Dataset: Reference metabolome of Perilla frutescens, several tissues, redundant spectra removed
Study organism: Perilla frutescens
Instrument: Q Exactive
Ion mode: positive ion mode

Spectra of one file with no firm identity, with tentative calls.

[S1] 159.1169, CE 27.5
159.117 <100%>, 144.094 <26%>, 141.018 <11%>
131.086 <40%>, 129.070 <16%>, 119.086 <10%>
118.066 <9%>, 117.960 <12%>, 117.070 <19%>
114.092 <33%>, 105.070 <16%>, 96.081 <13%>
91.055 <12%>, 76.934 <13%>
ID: Mass differences fit C2H4 to 131.086, C3H6 to 117.070, C5H8 to 91.055. Low-mass fragments fit 131.086 C10H11+, 129.070 C10H9+, 119.086 C9H11+, 117.070 C9H9+, 105.070 C8H9+, 91.055 C7H7+. No formula scored well. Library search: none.

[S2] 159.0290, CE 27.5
159.029 <11%> precursor, 144.094 <12%>, 144.057 <13%>
132.081 <11%>, 131.085 <21%>, 131.068 <15%>
129.070 <8%>, 118.066 <35%>, 117.070 <10%>
117.019 <88%> C4H5O4+ (loss of C2H2O), 114.092 <8%>, 105.070 <10%>
91.055 <10%>, 87.008 <100%> C3H3O3+ (loss of C3H4O2)
ID: Ion formula probably C6H7O5+.

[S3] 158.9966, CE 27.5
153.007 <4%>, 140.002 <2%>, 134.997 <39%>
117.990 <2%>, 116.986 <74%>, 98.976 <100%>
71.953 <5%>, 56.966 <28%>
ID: Likely inorganic or metal-containing ion.

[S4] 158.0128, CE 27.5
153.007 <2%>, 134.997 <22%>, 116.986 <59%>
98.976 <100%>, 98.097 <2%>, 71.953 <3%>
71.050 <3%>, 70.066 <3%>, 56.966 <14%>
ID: Probably not a sample metabolite as such: calcium adduct ion, CaC4H8NO3+.

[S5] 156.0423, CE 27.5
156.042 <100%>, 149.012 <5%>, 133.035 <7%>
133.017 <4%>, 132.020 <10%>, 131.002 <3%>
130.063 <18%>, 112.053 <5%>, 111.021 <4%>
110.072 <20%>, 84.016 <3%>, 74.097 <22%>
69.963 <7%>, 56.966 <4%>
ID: Mass differences fit CO2 to 112.053, CH3NO to 111.021. No formula scored well. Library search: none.

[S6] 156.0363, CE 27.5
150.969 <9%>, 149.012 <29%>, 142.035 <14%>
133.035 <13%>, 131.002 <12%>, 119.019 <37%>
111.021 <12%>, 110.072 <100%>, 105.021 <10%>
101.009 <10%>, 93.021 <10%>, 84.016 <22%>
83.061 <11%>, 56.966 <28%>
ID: Low-mass fragments fit 83.061 C4H7N2+. No formula scored well. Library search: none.

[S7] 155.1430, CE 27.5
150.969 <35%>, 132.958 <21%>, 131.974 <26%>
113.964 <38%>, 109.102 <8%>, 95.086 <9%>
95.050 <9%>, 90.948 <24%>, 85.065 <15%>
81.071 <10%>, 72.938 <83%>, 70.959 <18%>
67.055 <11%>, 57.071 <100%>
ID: Ion C10H19O+, likely [M+H]+ of C10H18O; structure open. Some main peaks are unassigned, so the spectrum may be mixed.

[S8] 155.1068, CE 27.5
150.969 <17%>, 137.096 <15%> C9H13O+ (loss of H2O), 131.974 <27%>
113.964 <50%>, 109.102 <41%> C8H13+ (loss of CH2O2), 99.045 <62%> C5H7O2+ (loss of C4H8)
95.086 <73%> C7H11+ (loss of C2H4O2), 90.948 <23%>, 81.071 <20%> C6H9+ (loss of C3H6O2)
72.938 <100%>, 71.050 <74%> C4H7O+ (loss of C5H8O), 67.055 <35%> C5H7+ (loss of C4H8O2)
57.071 <44%> C4H9+ (loss of C5H6O2), 55.055 <19%> C4H7+
ID: The ion is C9H15O2+.

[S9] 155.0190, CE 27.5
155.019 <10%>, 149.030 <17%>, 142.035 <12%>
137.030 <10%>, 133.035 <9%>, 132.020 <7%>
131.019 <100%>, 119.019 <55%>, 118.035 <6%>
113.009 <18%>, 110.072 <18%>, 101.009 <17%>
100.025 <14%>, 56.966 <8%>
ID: Probably not a sample metabolite as such: magnesium adduct ion, MgC5H7O4+.

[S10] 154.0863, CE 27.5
154.086 <100%> precursor, 139.063 <4%> C7H9NO2+•, 126.092 <4%> C7H12NO+ (loss of CO)
126.055 <6%> C6H8NO2+ (loss of C2H4), 111.068 <4%>, 111.032 <3%> C5H5NO2+•
110.061 <3%> C6H8NO+ (loss of C2H4O), 109.065 <5%> C7H9O+ (loss of CH3NO), 108.081 <3%> C7H10N+ (loss of CH2O2)
97.053 <3%>, 81.071 <8%> C6H9+ (loss of C2H3NO2), 79.055 <3%> C6H7+ (loss of C2H5NO2)
72.938 <4%>, 55.055 <5%> C4H7+ (loss of C4H5NO2)
ID: Ion C8H12NO2+, likely [M+H]+ of C8H11NO2; structure open.

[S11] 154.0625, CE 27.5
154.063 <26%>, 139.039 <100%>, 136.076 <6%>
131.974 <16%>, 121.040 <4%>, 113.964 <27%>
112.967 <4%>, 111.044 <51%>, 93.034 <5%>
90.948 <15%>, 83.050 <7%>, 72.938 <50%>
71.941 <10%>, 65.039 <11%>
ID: Low-mass fragments fit 139.039 C7H7O3+, 111.044 C6H7O2+. No formula scored well. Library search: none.

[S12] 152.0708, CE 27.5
152.071 <81%> precursor, 134.060 <8%> C8H8NO+ (loss of H2O), 124.076 <75%> C7H10NO+ (loss of CO)
121.065 <19%>, 111.044 <9%> C6H7O2+ (loss of C2H3N), 107.086 <9%>
107.050 <7%> C7H7O+ (loss of CH3NO), 96.081 <100%> C6H10N+ (loss of C2O2), 94.066 <8%> C6H8N+ (loss of C2H2O2)
93.071 <9%> C7H9+ (loss of CHNO2), 81.071 <9%> C6H9+ (loss of C2HNO2), 81.058 <30%>
79.055 <72%> C6H7+ (loss of C2H3NO2), 68.050 <11%> C4H6N+ (loss of C4H4O2)
ID: Ion C8H10NO2+, likely [M+H]+ of C8H9NO2; structure open.

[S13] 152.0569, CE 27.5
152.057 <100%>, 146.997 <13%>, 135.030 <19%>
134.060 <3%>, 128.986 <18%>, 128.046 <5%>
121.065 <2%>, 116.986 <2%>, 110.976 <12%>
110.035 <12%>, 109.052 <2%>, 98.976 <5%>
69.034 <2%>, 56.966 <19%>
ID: The ion is C5H6N5O+.

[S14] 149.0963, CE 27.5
149.096 <100%> precursor, 131.086 <12%> C10H11+ (loss of H2O), 121.102 <27%> C9H13+ (loss of CO)
121.065 <25%> C8H9O+ (loss of C2H4), 121.040 <15%>, 121.029 <72%>
106.042 <13%> C7H6O+•, 105.070 <36%> C8H9+ (loss of C2H4O), 103.055 <11%> C8H7+ (loss of C2H6O)
93.071 <50%> C7H9+ (loss of C3H4O), 93.034 <15%> C6H5O+ (loss of C4H8), 91.055 <46%> C7H7+ (loss of C3H6O)
79.055 <28%> C6H7+ (loss of C4H6O), 65.039 <64%> C5H5+ (loss of C5H8O)
ID: The ion is C10H13O+.

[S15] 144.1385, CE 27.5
144.138 <15%> precursor, 120.020 <7%>, 99.045 <10%>
98.097 <100%> C6H12N+ (loss of C2H6O), 98.061 <19%>, 85.066 <34%> C5H9O+ (loss of C3H9N)
85.029 <13%>, 84.081 <16%> C5H10N+ (loss of C3H8O), 71.050 <5%> C4H7O+ (loss of C4H11N)
70.066 <13%> C4H8N+ (loss of C4H10O), 67.055 <16%> C5H7+ (loss of C3H11NO), 60.082 <16%> C3H10N+ (loss of C5H8O)
58.066 <5%> C3H8N+ (loss of C5H10O), 57.071 <8%> C4H9+ (loss of C4H9NO)
ID: Ion formula probably C8H18NO+. This spectrum alone may not be enough to confirm it.

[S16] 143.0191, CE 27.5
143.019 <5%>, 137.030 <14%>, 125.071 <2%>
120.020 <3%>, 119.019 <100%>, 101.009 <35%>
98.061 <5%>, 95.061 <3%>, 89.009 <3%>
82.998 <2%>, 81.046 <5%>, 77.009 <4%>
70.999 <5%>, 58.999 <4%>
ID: Probably not a sample metabolite as such: magnesium adduct ion, MgC4H7O4+.

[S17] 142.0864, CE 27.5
142.086 <16%> precursor, 125.079 <2%>, 125.024 <5%>
124.076 <100%> C7H10NO+ (loss of H2O), 119.019 <5%>, 114.092 <2%>
106.066 <47%> C7H8N+ (loss of 2 H2O), 97.029 <4%> C5H5O2+ (loss of C2H7N), 96.081 <8%> C6H10N+ (loss of CH2O2)
82.029 <3%>, 79.055 <16%> C6H7+ (loss of CH5NO2), 72.045 <14%> C3H6NO+ (loss of C4H6O)
71.050 <34%> C4H7O+ (loss of C3H5NO), 69.034 <4%>
ID: Ion C7H12NO2+, likely [M+H]+ of C7H11NO2; structure open.

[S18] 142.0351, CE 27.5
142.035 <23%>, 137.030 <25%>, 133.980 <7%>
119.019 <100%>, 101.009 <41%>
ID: Probably not a sample metabolite as such: magnesium adduct ion, MgC4H8NO3+.

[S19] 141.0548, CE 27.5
141.055 <57%> precursor, 126.031 <58%> C6H6O3+•, 115.055 <7%>
113.024 <10%> C5H5O3+ (loss of C2H4), 111.008 <100%> C5H3O3+ (loss of C2H6), 98.037 <8%>
97.029 <4%> C5H5O2+ (loss of C2H4O), 95.086 <5%>, 95.050 <7%> C6H7O+ (loss of CH2O2)
81.071 <6%>, 81.034 <4%>, 71.050 <7%> C4H7O+ (loss of C3H2O2)
68.998 <19%> C3HO2+ (loss of C4H8O), 67.055 <10%> C5H7+ (loss of C2H2O3)
ID: Ion C7H9O3+, likely [M+H]+ of C7H8O3; structure open.

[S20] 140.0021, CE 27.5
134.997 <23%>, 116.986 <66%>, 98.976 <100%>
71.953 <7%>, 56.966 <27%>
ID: Likely inorganic or metal-containing ion.

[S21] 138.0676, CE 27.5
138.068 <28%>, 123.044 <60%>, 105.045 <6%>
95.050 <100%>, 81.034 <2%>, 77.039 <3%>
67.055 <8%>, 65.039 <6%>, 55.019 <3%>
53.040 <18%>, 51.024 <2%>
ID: Low-mass fragments fit 123.044 C7H7O2+, 105.045 C6H5N2+, 95.050 C6H7O+. No formula scored well. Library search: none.

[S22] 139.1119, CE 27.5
139.112 <43%> precursor, 121.101 <12%> C9H13+ (loss of H2O), 121.029 <23%>
111.044 <27%>, 98.985 <10%>, 97.065 <18%> C6H9O+ (loss of C3H6)
95.086 <11%> C7H11+ (loss of C2H4O), 95.050 <34%> C6H7O+ (loss of C3H8), 93.071 <16%> C7H9+ (loss of C2H6O)
83.050 <17%> C5H7O+ (loss of C4H8), 69.071 <10%> C5H9+ (loss of C4H6O), 69.034 <100%> C4H5O+ (loss of C5H10)
65.039 <19%> C5H5+ (loss of C4H10O), 55.055 <10%> C4H7+ (loss of C5H8O)
ID: Tentatively Isophorone, CC1=CC(=O)CC(C)(C)C1 (C9H14O, [M+H]+).
Possible structures for C9H14O [M+H]+ (probability): Isophorone, CC1=CC(=O)CC(C)(C)C1, p=0.60 | 4-ethyl-3,4-dimethylcyclopent-2-en-1-one, CCC1(C)CC(=O)C=C1C, p=0.08 | 2-ethylidene-4,4-dimethylcyclopentan-1-one, CC=C1CC(C)(C)CC1=O, p=0.05 | 5-ethyl-3-methylcyclohex-2-en-1-one, CCC1CC(=O)C=C(C)C1, p=0.04 | 3,6-dimethylcyclohept-2-en-1-one, CC1=CC(=O)CC(C)CC1, p=0.04 | not listed, p=0.19

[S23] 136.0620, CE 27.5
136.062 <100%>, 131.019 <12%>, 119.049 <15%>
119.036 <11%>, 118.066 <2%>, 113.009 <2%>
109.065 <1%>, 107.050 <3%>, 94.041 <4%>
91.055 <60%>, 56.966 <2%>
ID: The ion is C5H6N5+.

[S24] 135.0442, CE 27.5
135.044 <57%> precursor, 119.086 <4%>, 117.034 <36%> C8H5O+ (loss of H2O)
107.086 <30%>, 107.050 <28%> C7H7O+ (loss of CO), 105.070 <6%>
95.050 <10%>, 93.071 <16%>, 91.055 <14%> C7H7+ (loss of CO2)
89.039 <100%> C7H5+ (loss of CH2O2), 79.055 <23%> C6H7+ (loss of C2O2), 69.886 <5%>
63.024 <4%>, 53.040 <8%> C4H5+ (loss of C4H2O2)
ID: Ion C8H7O2+, likely [M+H]+ of C8H6O2; structure open.
Possible structures for C8H6O2 [M+H]+ (probability): Phthalide, O=C1OCc2ccccc21, p=0.05 | cycloocta-2,5,7-triene-1,4-dione, O=c1ccccc(=O)cc1, p=0.05 | 4H-1-benzofuran-2-one, O=C1C=C2CC=CC=C2O1, p=0.04 | Phthalaldehyde, O=Cc1ccccc1C=O, p=0.03 | not listed, p=0.83

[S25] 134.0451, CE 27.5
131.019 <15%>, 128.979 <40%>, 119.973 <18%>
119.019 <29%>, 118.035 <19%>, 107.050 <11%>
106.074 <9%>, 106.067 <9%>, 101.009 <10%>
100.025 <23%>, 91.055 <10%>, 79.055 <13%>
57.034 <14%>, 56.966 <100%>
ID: No formula scored well. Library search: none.

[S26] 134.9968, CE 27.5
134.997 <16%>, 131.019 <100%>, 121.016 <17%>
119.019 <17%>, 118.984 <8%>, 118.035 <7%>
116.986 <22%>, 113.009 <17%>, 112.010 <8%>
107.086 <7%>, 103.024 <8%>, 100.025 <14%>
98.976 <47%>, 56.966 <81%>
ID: Mass differences fit H2O to 116.986, 2 H2O to 98.976. No formula scored well. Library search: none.

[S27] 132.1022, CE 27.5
86.097 <100%> C5H12N+ (loss of CH2O2), 69.071 <6%> C5H9+ (loss of CH5NO2)
ID: Ion C6H14NO2+, likely [M+H]+ of C6H13NO2; structure open.
Possible structures for C6H13NO2 [M+H]+ (probability): Leucine, CC(C)CC(N)C(=O)O, p=0.36 | Norleucine, CCCCC(N)C(=O)O, p=0.09 | not listed, p=0.55

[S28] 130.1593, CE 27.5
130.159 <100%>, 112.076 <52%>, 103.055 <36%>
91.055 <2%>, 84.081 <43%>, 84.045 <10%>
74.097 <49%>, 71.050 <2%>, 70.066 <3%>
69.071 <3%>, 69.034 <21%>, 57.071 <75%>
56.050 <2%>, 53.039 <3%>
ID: The ion is C8H20N+.

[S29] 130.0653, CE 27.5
130.065 <100%> precursor, 128.050 <2%>, 116.063 <1%>
115.055 <1%>, 112.076 <5%>, 105.045 <1%>
103.055 <13%> C8H7+ (loss of HCN), 95.050 <2%>, 91.055 <3%> C7H7+ (loss of C2HN)
84.081 <5%>, 84.045 <1%>, 69.034 <2%>
53.040 <2%> C4H5+ (loss of C5H3N)
ID: Ion formula probably C9H8N+. This spectrum alone may not be enough to confirm it.
